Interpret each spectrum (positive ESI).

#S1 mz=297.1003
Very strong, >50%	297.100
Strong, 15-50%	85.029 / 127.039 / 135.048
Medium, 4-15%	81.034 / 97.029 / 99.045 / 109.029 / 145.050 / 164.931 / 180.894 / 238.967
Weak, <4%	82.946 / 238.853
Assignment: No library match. Ranked ion formulas (unconfirmed): C11H21O7S+ 0.65. The first would be C11H20O7S as [M+H]+. Assuming C11H21O7S+: main product ions: 145.050 C6H9O4+, 135.048 C5H11O2S+, 127.039 C6H7O3+, 85.029 C4H5O2+. Mass differences fit C6H10O5 to 135.048. Retention 34 s.

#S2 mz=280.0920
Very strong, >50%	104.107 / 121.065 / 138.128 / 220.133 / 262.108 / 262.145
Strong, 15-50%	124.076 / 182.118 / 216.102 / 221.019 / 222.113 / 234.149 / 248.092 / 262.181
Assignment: Ion formula C8H20NNaO6P+; adduct and structure open. This ion alone may not settle the call. Retention 37 s.

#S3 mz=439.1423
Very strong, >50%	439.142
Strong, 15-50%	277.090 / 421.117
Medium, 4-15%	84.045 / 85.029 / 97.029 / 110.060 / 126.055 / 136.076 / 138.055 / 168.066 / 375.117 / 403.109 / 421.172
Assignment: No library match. No confident formula. Mass differences fit C6H10O5 to 277.090. By mass alone: 138.055 C7H8NO2+, 136.076 C8H10NO+, 126.055 C6H8NO2+, 110.060 C6H8NO+, 97.029 C5H5O2+, 85.029 C4H5O2+, 84.045 C4H6NO+. Possible markers: 136.076 (tyrosine immonium), 84.045 (glutamate or glutamine fragment). Retention 37 s.

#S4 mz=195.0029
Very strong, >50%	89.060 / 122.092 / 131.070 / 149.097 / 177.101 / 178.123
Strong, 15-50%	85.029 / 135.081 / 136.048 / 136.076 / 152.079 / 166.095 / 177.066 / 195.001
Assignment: Ion formula C3H9NaO6P+; adduct and structure open. This ion alone may not settle the call. Retention 37 s.

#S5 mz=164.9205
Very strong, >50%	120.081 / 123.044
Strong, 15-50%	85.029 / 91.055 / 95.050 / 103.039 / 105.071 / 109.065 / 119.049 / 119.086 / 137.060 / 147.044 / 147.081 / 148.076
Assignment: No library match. No confident formula. Retention 37 s.

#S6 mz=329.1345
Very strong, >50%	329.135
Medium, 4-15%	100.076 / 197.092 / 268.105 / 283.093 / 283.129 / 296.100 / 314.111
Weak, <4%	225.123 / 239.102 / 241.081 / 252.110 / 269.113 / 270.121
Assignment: Assigned ions: 283.129 C13H19N2O5+, 283.093 C12H15N2O6+. Tentatively CC=C(NC1=C(OC)C(=NCC(=O)O)CC(O)(CO)C1)C(=O)O (C14H20N2O7, [M+H]+). Class: Carboxylic acids and derivatives. Retention 38 s.
Chance of each structure for C14H20N2O7 [M+H]+: CC=C(NC1=C(OC)C(=NCC(=O)O)CC(O)(CO)C1)C(=O)O (0.56); COC1=C(NCC(=O)O)CC(=CO)C=C1NC(C(=O)O)C(C)O (0.09); none of these (0.35)

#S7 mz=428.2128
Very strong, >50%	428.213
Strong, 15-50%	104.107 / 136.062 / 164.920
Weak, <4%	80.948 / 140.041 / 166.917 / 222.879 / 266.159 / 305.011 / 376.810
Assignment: Fragment formulas: 136.062 C4H10NO4+, 104.107 C5H14NO+. Best ion formula, uncertain: C17H34NO11+. Retention 35 s.
Chance of each structure for C17H33NO11 [M+H]+: NCCCCCOC1OC(CO)C(OC2OC(CO)C(O)C(O)C2O)C(O)C1O (0.20); beta-Glcp-(1->6)-GlcpO[CH2]5NH2, NCCCCCOC1OC(COC2OC(CO)C(O)C(O)C2O)C(O)C(O)C1O (0.10); NCCCCCOC1OC(C(O)CO)C(OC2OC(CO)C(O)C(O)C2O)C1O (0.08); beta-Glcp-(1->3)-GlcpO[CH2]5NH2, NCCCCCOC1OC(CO)C(O)C(OC2OC(CO)C(O)C(O)C2O)C1O (0.07); beta-Manp-(1->2)-ManpO[CH2]5NH2, NCCCCCOC1OC(CO)C(O)C(O)C1OC1OC(CO)C(O)C(O)C1O (0.06); none of these (0.49)

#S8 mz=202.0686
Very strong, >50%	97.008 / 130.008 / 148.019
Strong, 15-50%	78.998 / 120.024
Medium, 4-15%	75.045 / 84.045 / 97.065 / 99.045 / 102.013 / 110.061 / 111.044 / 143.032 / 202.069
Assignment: Ion formula C6H13NNaO5+; adduct and structure open. This scan alone may not settle the call. Some main peaks are unassigned, so the spectrum may be mixed. Retention 35 s.

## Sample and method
Source given for the study: environmental samples
Instrument: Q Exactive
Preparation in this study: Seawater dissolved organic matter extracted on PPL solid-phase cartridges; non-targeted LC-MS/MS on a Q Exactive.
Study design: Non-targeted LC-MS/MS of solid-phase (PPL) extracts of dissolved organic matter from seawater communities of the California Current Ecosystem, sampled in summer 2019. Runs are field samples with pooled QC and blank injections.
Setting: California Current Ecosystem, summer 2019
Extract: PPL solid-phase extraction
Material: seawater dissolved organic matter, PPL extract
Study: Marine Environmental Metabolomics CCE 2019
